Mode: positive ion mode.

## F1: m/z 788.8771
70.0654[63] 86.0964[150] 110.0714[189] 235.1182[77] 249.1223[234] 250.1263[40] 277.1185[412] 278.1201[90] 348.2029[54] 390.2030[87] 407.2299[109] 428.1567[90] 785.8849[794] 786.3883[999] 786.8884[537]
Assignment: By mass alone: 110.0714 C5H8N3+, 86.0964 C5H12N+, 70.0654 C4H8N+. tR 8.2 min.

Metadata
Sample origin: Orbicella faveolata
Acquired on: impact II
Preparation in this study: Coral tissue extracted with methanol, dried and resuspended; LC-MS/MS on Bruker impact II QTOF.
Sample metadata: material: coral tissue extract; setting: ECA; time: Winter; health: healthy (SCTLD absent)
Study: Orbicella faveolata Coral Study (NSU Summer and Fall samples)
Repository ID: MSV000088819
